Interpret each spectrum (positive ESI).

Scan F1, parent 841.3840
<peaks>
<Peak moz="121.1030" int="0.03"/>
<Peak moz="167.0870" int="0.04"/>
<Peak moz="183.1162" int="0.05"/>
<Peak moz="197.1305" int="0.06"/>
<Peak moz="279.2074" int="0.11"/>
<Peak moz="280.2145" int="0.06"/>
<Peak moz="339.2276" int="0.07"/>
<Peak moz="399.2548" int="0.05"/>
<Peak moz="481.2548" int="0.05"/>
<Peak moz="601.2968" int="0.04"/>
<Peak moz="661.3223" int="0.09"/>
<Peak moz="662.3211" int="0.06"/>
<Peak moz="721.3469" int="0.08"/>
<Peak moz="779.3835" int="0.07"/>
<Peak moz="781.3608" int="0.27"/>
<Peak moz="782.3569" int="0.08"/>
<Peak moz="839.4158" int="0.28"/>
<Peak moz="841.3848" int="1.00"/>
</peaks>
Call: Neutral losses: C2H4O2 to 781.3608. No confident formula. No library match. RT = 364 s

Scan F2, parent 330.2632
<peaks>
<Peak moz="76.0391" int="0.59" ann="C2H6NO2+"/>
<Peak moz="81.0692" int="0.12" ann="C6H9+"/>
<Peak moz="83.0857" int="0.21" ann="C6H11+"/>
<Peak moz="97.1004" int="0.20" ann="C7H13+"/>
<Peak moz="111.1171" int="0.07" ann="C8H15+"/>
<Peak moz="121.1000" int="0.13" ann="C9H13+"/>
<Peak moz="124.0836" int="0.08"/>
<Peak moz="135.1169" int="0.15" ann="C10H15+"/>
<Peak moz="137.1319" int="0.07" ann="C10H17+"/>
<Peak moz="149.1325" int="0.12" ann="C11H17+"/>
<Peak moz="161.1271" int="0.07"/>
<Peak moz="206.1565" int="0.08"/>
<Peak moz="207.1258" int="0.12"/>
<Peak moz="219.2085" int="0.10" ann="C16H27+"/>
<Peak moz="227.1980" int="0.08" ann="C14H27O2+"/>
<Peak moz="231.0361" int="0.08"/>
<Peak moz="237.2288" int="0.14"/>
<Peak moz="312.2520" int="1.00" ann="C18H34NO3+"/>
</peaks>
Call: [M+H]+ of C18H35NO4; a weak lead is 3-hydroxyhexadecanoyl glycine, CCCCCCCCCCCCCC(O)CC(=O)NCC(=O)O or something close to it. RT = 364 s.
Possible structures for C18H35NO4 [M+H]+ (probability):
3-hydroxyhexadecanoyl glycine, CCCCCCCCCCCCCC(O)CC(=O)NCC(=O)O 0.22
something else 0.78

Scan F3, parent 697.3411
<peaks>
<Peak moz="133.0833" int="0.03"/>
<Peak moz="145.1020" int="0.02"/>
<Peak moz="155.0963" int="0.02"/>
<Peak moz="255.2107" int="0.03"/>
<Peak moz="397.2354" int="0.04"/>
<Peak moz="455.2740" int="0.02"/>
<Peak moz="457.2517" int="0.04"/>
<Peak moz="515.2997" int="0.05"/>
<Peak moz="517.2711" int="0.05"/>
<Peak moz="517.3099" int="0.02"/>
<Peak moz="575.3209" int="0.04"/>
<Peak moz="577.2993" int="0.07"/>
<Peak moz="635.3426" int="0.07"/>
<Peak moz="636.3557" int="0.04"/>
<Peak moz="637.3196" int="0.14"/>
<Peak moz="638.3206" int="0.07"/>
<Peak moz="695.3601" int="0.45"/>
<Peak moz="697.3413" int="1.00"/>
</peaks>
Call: Ion formula probably C33H54NaO14+. A better scan would help confirm this. RT = 366 s

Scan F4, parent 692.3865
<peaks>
<Peak moz="131.0844" int="0.27" ann="C10H11+"/>
<Peak moz="135.1162" int="0.29" ann="C10H15+"/>
<Peak moz="143.0837" int="0.27"/>
<Peak moz="147.1163" int="0.38" ann="C11H15+"/>
<Peak moz="171.1129" int="0.39"/>
<Peak moz="199.1459" int="0.38" ann="C15H19+"/>
<Peak moz="255.2095" int="1.00" ann="C19H27+"/>
<Peak moz="315.2342" int="0.39"/>
<Peak moz="375.2582" int="0.29"/>
<Peak moz="397.2310" int="0.32"/>
<Peak moz="517.2799" int="0.30" ann="C22H45O13+"/>
<Peak moz="575.3182" int="0.32" ann="C32H47O9+"/>
<Peak moz="577.2992" int="0.61" ann="C31H45O10+"/>
<Peak moz="615.3360" int="0.44" ann="C31H51O12+"/>
<Peak moz="635.3371" int="0.72"/>
<Peak moz="637.3267" int="0.78" ann="C29H51NO14+•"/>
<Peak moz="689.4454" int="0.27"/>
<Peak moz="690.4468" int="0.47"/>
</peaks>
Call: Ion formula probably C33H58NO14+. A better scan would help confirm this. RT = 367 s

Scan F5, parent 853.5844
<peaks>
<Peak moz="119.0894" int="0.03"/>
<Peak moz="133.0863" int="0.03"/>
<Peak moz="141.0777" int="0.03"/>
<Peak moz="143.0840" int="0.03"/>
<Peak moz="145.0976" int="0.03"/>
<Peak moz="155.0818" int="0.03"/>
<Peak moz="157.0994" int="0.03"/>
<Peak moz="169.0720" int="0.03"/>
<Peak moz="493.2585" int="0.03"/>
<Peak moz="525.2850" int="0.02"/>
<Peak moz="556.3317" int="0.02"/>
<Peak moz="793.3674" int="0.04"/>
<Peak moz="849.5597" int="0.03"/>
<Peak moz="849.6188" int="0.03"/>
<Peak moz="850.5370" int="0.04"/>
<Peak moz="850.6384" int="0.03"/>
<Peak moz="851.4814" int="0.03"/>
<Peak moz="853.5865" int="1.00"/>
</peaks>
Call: Ion formula probably C42H86NaO15+. This ion alone may not settle the call. RT = 367 s

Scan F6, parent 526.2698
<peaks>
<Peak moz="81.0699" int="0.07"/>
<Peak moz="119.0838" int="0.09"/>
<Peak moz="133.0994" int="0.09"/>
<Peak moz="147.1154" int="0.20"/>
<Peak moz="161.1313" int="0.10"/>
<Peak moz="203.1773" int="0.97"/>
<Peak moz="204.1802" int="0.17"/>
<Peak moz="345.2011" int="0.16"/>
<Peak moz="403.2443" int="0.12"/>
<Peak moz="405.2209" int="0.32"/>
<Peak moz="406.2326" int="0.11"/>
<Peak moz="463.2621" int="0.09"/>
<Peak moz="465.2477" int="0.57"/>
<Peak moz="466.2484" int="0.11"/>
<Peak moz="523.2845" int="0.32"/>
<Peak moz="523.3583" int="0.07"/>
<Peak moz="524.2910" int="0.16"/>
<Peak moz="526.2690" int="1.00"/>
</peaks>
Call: Fragments with one fitting formula: 161.1313 C12H17+, 147.1154 C11H15+, 81.0699 C6H9+. No confident formula. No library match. RT = 367 s

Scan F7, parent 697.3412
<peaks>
<Peak moz="135.1148" int="0.02"/>
<Peak moz="171.1165" int="0.02" ann="C13H15+"/>
<Peak moz="173.1308" int="0.03" ann="C13H17+"/>
<Peak moz="199.1453" int="0.02"/>
<Peak moz="255.2084" int="0.03"/>
<Peak moz="256.2144" int="0.02"/>
<Peak moz="397.2345" int="0.04" ann="C23H34NaO4+"/>
<Peak moz="457.2558" int="0.07" ann="C25H38NaO6+"/>
<Peak moz="515.2983" int="0.03"/>
<Peak moz="517.2786" int="0.06"/>
<Peak moz="575.3215" int="0.02"/>
<Peak moz="577.3016" int="0.08"/>
<Peak moz="578.3083" int="0.02" ann="C31H46O10+•"/>
<Peak moz="635.3339" int="0.02" ann="C32H52NaO11+"/>
<Peak moz="637.3210" int="0.18" ann="C33H49O12+"/>
<Peak moz="638.3140" int="0.04"/>
<Peak moz="695.3604" int="0.20"/>
<Peak moz="697.3411" int="1.00" ann="C33H54NaO14+ precursor"/>
</peaks>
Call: Ion formula probably C33H54NaO14+. A better scan would help confirm this. RT = 368 s

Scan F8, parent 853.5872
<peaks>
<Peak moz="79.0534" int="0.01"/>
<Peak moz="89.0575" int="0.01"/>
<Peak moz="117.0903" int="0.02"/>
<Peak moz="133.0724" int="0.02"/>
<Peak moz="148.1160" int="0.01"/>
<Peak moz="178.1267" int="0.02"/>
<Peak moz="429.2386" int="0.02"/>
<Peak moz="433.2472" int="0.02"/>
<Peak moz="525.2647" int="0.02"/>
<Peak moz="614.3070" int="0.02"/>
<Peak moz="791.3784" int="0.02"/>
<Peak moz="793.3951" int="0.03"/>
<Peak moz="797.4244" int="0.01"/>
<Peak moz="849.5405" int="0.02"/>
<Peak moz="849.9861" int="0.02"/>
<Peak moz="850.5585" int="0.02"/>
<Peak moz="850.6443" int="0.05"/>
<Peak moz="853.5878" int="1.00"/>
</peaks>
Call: Fragments with one fitting formula: 79.0534 C6H7+. No confident formula. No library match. RT = 368 s

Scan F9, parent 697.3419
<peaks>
<Peak moz="147.1136" int="0.03"/>
<Peak moz="157.1006" int="0.02" ann="C12H13+"/>
<Peak moz="173.1299" int="0.03"/>
<Peak moz="185.1306" int="0.02" ann="C14H17+"/>
<Peak moz="255.2115" int="0.03"/>
<Peak moz="397.2289" int="0.03"/>
<Peak moz="457.2537" int="0.05" ann="C25H38NaO6+"/>
<Peak moz="515.2975" int="0.02"/>
<Peak moz="517.2820" int="0.04" ann="C22H45O13+"/>
<Peak moz="577.2963" int="0.04"/>
<Peak moz="578.2970" int="0.03"/>
<Peak moz="635.3450" int="0.02"/>
<Peak moz="636.3318" int="0.02"/>
<Peak moz="637.3197" int="0.16"/>
<Peak moz="638.3148" int="0.03"/>
<Peak moz="694.7682" int="0.02"/>
<Peak moz="695.3612" int="0.16"/>
<Peak moz="697.3416" int="1.00" ann="C33H54NaO14+ precursor"/>
</peaks>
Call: Ion formula probably C33H54NaO14+. A better scan would help confirm this. RT = 369 s

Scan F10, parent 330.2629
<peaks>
<Peak moz="76.0392" int="0.85" ann="C2H6NO2+"/>
<Peak moz="77.0416" int="0.09"/>
<Peak moz="79.0522" int="0.08"/>
<Peak moz="83.0861" int="0.07" ann="C6H11+"/>
<Peak moz="84.0882" int="0.07"/>
<Peak moz="93.0702" int="0.08" ann="C7H9+"/>
<Peak moz="95.0834" int="0.09"/>
<Peak moz="97.0628" int="0.09"/>
<Peak moz="97.0992" int="0.12"/>
<Peak moz="109.1003" int="0.09" ann="C8H13+"/>
<Peak moz="111.0830" int="0.07"/>
<Peak moz="121.0998" int="0.37" ann="C9H13+"/>
<Peak moz="147.1108" int="0.06"/>
<Peak moz="219.2099" int="0.15" ann="C16H27+"/>
<Peak moz="237.2240" int="0.13"/>
<Peak moz="312.2531" int="1.00" ann="C18H34NO3+"/>
<Peak moz="313.2508" int="0.12"/>
<Peak moz="330.2604" int="0.61" ann="C18H36NO4+ precursor"/>
</peaks>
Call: [M+H]+ of C18H35NO4; a weak lead is 3-hydroxyhexadecanoyl glycine, CCCCCCCCCCCCCC(O)CC(=O)NCC(=O)O or something close to it. A better scan would help confirm this. RT = 369 s.
Possible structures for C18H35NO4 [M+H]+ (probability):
3-hydroxyhexadecanoyl glycine, CCCCCCCCCCCCCC(O)CC(=O)NCC(=O)O 0.19
something else 0.81

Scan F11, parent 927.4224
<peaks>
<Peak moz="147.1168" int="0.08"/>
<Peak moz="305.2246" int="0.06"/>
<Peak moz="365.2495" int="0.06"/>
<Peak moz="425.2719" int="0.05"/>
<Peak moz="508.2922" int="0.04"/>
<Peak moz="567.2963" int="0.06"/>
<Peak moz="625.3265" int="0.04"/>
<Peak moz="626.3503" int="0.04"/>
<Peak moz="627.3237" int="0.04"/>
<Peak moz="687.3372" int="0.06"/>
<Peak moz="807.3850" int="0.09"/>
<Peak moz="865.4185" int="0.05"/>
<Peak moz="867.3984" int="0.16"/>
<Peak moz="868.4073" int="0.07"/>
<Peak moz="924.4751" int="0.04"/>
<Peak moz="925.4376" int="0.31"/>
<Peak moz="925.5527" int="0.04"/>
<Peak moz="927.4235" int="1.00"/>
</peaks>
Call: Neutral losses: C2H4O2 to 867.3984. Fragments with one fitting formula: 147.1168 C11H15+. No confident formula. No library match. RT = 369 s

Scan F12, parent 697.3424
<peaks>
<Peak moz="89.0592" int="0.04" ann="C4H9O2+"/>
<Peak moz="119.0832" int="0.03"/>
<Peak moz="131.0829" int="0.03"/>
<Peak moz="255.2102" int="0.05" ann="C19H27+"/>
<Peak moz="397.2374" int="0.06"/>
<Peak moz="457.2581" int="0.08"/>
<Peak moz="517.2804" int="0.07" ann="C22H45O13+"/>
<Peak moz="518.2770" int="0.05"/>
<Peak moz="577.2983" int="0.12"/>
<Peak moz="578.3061" int="0.04"/>
<Peak moz="635.3398" int="0.06" ann="C32H52NaO11+"/>
<Peak moz="636.3453" int="0.05" ann="C32H53NaO11+•"/>
<Peak moz="637.3201" int="0.20"/>
<Peak moz="638.3229" int="0.10"/>
<Peak moz="695.1064" int="0.04"/>
<Peak moz="695.3571" int="0.24"/>
<Peak moz="695.4457" int="0.04"/>
<Peak moz="697.3408" int="1.00" ann="C33H54NaO14+ precursor"/>
</peaks>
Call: Ion formula probably C33H54NaO14+. A better scan would help confirm this. RT = 370 s

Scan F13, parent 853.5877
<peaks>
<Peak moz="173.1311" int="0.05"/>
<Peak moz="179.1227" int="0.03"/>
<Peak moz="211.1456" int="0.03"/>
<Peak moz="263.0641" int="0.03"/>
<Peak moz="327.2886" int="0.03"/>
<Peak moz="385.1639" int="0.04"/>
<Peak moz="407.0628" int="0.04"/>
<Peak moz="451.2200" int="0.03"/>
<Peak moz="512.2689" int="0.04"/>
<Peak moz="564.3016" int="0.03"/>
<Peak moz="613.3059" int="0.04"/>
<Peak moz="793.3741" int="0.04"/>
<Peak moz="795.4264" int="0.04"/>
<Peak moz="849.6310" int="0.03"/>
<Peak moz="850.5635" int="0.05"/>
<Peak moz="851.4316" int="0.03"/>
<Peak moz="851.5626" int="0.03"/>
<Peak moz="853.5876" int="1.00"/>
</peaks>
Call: Ion formula probably C42H86NaO15+. This ion alone may not settle the call. RT = 370 s

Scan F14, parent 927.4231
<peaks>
<Peak moz="119.0850" int="0.05" ann="C9H11+"/>
<Peak moz="159.1140" int="0.05"/>
<Peak moz="249.1594" int="0.04"/>
<Peak moz="305.2267" int="0.07" ann="C23H29+"/>
<Peak moz="425.2722" int="0.05" ann="C20H41O9+"/>
<Peak moz="505.2881" int="0.05"/>
<Peak moz="507.2836" int="0.04"/>
<Peak moz="625.3320" int="0.04" ann="C34H50NaO9+"/>
<Peak moz="807.3802" int="0.09" ann="C41H59O16+"/>
<Peak moz="846.4636" int="0.04"/>
<Peak moz="865.4180" int="0.07" ann="C42H66NaO17+"/>
<Peak moz="866.4175" int="0.06" ann="C42H67NaO17+•"/>
<Peak moz="867.3975" int="0.18"/>
<Peak moz="868.3953" int="0.06"/>
<Peak moz="923.5462" int="0.04"/>
<Peak moz="925.4422" int="0.43"/>
<Peak moz="925.5825" int="0.08"/>
<Peak moz="927.4215" int="1.00" ann="C43H68NaO20+ precursor"/>
</peaks>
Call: Ion formula probably C43H68NaO20+. A better scan would help confirm this. RT = 370 s

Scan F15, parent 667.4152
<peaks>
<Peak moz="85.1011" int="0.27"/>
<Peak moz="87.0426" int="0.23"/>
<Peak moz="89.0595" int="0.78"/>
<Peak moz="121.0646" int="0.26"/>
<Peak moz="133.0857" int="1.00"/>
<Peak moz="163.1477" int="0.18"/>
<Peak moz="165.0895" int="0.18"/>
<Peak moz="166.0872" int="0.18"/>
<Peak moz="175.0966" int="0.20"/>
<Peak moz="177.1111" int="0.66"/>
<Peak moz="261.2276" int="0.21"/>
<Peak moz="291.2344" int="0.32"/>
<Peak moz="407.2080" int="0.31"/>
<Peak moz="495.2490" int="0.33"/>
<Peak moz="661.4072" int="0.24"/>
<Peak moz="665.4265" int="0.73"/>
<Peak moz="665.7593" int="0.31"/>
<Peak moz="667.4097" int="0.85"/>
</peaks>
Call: Fragments with one fitting formula: 163.1477 C12H19+, 133.0857 C6H13O3+, 121.0646 C8H9O+, 89.0595 C4H9O2+, 87.0426 C4H7O2+, 85.1011 C6H13+. Commonly read as 133.0857 (polyethylene glycol unit), 89.0595 (polyethylene glycol unit), though other structures fit. No confident formula. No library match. RT = 371 s

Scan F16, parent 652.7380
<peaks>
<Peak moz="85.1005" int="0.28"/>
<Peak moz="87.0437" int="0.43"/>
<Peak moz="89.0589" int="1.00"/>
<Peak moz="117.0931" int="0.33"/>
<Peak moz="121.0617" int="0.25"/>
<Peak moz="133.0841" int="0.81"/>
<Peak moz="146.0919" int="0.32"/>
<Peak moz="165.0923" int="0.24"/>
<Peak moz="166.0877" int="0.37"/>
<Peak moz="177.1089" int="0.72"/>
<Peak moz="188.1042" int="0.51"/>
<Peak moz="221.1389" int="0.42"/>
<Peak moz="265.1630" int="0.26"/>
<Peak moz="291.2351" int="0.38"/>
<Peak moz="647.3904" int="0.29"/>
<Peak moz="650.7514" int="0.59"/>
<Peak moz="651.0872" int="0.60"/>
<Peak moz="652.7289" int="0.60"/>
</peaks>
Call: Fragments with one fitting formula: 89.0589 C4H9O2+, 87.0437 C4H7O2+, 85.1005 C6H13+. Commonly read as 89.0589 (polyethylene glycol unit), though other structures fit. No confident formula. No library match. RT = 371 s

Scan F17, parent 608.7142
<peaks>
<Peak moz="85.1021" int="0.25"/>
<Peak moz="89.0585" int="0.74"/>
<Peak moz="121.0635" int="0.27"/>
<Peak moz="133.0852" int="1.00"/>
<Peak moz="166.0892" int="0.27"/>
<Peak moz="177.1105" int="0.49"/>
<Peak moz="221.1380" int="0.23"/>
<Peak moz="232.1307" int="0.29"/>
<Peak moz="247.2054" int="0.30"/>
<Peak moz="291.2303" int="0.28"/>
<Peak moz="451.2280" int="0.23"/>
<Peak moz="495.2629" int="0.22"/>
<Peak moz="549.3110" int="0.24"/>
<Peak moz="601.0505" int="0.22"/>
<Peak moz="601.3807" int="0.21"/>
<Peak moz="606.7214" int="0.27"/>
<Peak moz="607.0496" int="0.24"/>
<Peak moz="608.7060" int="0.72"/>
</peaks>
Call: Fragments with one fitting formula: 89.0585 C4H9O2+. Commonly read as 89.0585 (polyethylene glycol unit), though other structures fit. No confident formula. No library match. RT = 372 s

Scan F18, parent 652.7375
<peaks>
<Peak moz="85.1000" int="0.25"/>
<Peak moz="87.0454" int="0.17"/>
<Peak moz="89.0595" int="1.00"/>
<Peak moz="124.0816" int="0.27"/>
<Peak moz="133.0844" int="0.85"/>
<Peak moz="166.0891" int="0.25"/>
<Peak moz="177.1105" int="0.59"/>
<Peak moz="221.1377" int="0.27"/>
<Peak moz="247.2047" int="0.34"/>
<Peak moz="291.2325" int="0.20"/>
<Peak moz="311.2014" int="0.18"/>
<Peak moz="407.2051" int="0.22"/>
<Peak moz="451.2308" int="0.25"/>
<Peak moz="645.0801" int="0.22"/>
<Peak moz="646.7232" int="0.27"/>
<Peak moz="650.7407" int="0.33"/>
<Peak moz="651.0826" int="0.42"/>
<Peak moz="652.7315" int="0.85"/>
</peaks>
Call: Fragments with one fitting formula: 89.0595 C4H9O2+, 85.1000 C6H13+. Commonly read as 89.0595 (polyethylene glycol unit), though other structures fit. No confident formula. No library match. RT = 372 s

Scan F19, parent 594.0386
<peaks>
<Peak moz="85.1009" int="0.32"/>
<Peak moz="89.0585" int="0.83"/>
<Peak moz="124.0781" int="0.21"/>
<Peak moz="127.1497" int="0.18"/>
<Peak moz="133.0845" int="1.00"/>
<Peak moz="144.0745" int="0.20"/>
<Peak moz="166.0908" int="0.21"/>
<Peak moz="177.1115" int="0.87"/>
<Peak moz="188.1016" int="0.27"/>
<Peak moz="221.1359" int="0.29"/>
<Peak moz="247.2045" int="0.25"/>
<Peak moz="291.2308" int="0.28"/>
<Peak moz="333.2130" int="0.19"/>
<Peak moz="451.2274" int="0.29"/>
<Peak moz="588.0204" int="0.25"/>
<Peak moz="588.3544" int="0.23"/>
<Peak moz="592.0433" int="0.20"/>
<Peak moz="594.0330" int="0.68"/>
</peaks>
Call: Fragments with one fitting formula: 89.0585 C4H9O2+, 85.1009 C6H13+. Commonly read as 89.0585 (polyethylene glycol unit), though other structures fit. No confident formula. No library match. RT = 372 s

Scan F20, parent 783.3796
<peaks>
<Peak moz="89.0585" int="0.18" ann="C4H9O2+"/>
<Peak moz="133.0848" int="0.14" ann="C6H13O3+"/>
<Peak moz="166.0908" int="0.05"/>
<Peak moz="175.0949" int="0.07" ann="C8H15O4+"/>
<Peak moz="177.1117" int="0.11" ann="C8H17O4+"/>
<Peak moz="221.1339" int="0.07"/>
<Peak moz="247.2018" int="0.07"/>
<Peak moz="291.2304" int="0.08" ann="C19H31O2+"/>
<Peak moz="423.2589" int="0.06" ann="C20H39O9+"/>
<Peak moz="543.2991" int="0.12" ann="C24H47O13+"/>
<Peak moz="603.3109" int="0.11" ann="C33H47O10+"/>
<Peak moz="663.3391" int="0.10"/>
<Peak moz="664.3411" int="0.06" ann="C35H52O12+•"/>
<Peak moz="721.3795" int="0.11" ann="C38H57O13+"/>
<Peak moz="723.3551" int="0.27" ann="C37H55O14+"/>
<Peak moz="724.3575" int="0.12"/>
<Peak moz="781.3982" int="0.22"/>
<Peak moz="783.3798" int="1.00" ann="C39H59O16+ precursor"/>
</peaks>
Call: Ion formula probably C39H59O16+. RT = 373 s.
Possible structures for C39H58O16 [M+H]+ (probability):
COCC1C2(C)CCC3C(C)(C(OC(C)=O)C(OC(C)=O)C4(C)C3(O)CC(C)C3OC34C(=O)OC)C2C(OC(C)=O)C(OC(C)=O)C1(CO)C(C)OC(C)=O 0.14
COCC1(C(C)OC(C)=O)C(OC(C)=O)C(OC(C)=O)C2C(C)(CCC3C2(C)C(OC(C)=O)C(OC(C)=O)C2(C)C3(O)CC(C)C3OC32C(=O)OC)C1CO 0.08
something else 0.78

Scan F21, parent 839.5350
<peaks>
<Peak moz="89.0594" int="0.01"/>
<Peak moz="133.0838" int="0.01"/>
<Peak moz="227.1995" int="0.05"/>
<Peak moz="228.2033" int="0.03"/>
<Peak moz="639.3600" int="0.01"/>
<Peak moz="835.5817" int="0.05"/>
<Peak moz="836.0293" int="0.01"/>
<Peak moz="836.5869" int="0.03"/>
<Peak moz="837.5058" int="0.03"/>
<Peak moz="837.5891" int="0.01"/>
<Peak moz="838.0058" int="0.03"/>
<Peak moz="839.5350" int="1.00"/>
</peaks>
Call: [M+Na]+ of C40H80O16; a weak lead is CCCCCCCCCCCC(=O)OCCOCCOCCOCCOCCOCCOCCOCCOCCOCCOCCOCCOCCOCCO or something close to it. RT = 376 s

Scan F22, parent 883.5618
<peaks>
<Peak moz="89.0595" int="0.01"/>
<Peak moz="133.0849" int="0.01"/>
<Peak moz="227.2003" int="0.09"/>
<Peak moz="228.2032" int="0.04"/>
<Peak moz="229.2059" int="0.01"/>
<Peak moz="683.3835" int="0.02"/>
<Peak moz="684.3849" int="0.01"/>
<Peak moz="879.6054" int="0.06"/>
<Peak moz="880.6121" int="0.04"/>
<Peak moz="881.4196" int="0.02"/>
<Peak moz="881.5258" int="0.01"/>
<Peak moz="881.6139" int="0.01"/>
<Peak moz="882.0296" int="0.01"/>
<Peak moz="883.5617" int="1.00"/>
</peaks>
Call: [M+Na]+ of C42H84O17; a weak lead is CCCCCCCCCCCC(=O)OCCOCCOCCOCCOCCOCCOCCOCCOCCOCCOCCOCCOCCOCCOCCO or something close to it. RT = 376 s

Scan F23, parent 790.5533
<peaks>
<Peak moz="89.0593" int="0.06" ann="C4H9O2+"/>
<Peak moz="133.0852" int="0.11" ann="C6H13O3+"/>
<Peak moz="177.1110" int="0.04" ann="C8H17O4+"/>
<Peak moz="227.1997" int="1.00" ann="C14H27O2+"/>
<Peak moz="228.2037" int="0.14"/>
<Peak moz="790.5538" int="0.42" ann="C38H80NO15+ precursor"/>
</peaks>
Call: [M+NH4]+ of C38H76O15; probably CCCCCCCCCCCC(=O)OCCOCCOCCOCCOCCOCCOCCOCCOCCOCCOCCOCCOCCO or a near isomer. RT = 376 s.
Possible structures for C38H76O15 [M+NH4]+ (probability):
CCCCCCCCCCCC(=O)OCCOCCOCCOCCOCCOCCOCCOCCOCCOCCOCCOCCOCCO 0.74
something else 0.26

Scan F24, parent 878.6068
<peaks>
<Peak moz="89.0586" int="0.07" ann="C4H9O2+"/>
<Peak moz="133.0850" int="0.09" ann="C6H13O3+"/>
<Peak moz="227.1999" int="1.00" ann="C14H27O2+"/>
<Peak moz="228.2021" int="0.16"/>
<Peak moz="878.6060" int="0.57" ann="C42H88NO17+ precursor"/>
</peaks>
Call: [M+NH4]+ of C42H84O17; probably CCCCCCCCCCCC(=O)OCCOCCOCCOCCOCCOCCOCCOCCOCCOCCOCCOCCOCCOCCOCCO or a near isomer. Class: Fatty Acyls. RT = 376 s.
Possible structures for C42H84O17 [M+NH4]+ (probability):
CCCCCCCCCCCC(=O)OCCOCCOCCOCCOCCOCCOCCOCCOCCOCCOCCOCCOCCOCCOCCO 0.76
something else 0.24

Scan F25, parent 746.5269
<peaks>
<Peak moz="89.0590" int="0.08" ann="C4H9O2+"/>
<Peak moz="133.0849" int="0.09" ann="C6H13O3+"/>
<Peak moz="227.1999" int="1.00" ann="C14H27O2+"/>
<Peak moz="228.2027" int="0.15"/>
<Peak moz="729.5007" int="0.06"/>
<Peak moz="746.5277" int="0.49" ann="C36H76NO14+ precursor"/>
</peaks>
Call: [M+NH4]+ of C36H72O14; probably CCCCCCCCCCCC(=O)OCCOCCOCCOCCOCCOCCOCCOCCOCCOCCOCCOCCO or a near isomer. RT = 377 s.
Possible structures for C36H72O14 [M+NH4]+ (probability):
CCCCCCCCCCCC(=O)OCCOCCOCCOCCOCCOCCOCCOCCOCCOCCOCCOCCO 0.72
something else 0.28

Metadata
Organism or sample type: Homo sapiens
Mass spectrometer: maXis impact HD
Study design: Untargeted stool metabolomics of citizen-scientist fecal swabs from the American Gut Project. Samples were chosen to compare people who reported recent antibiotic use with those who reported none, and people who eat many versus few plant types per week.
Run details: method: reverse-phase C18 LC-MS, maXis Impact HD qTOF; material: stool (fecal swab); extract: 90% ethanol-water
Title: American Gut Phase 1 - Metabolomics
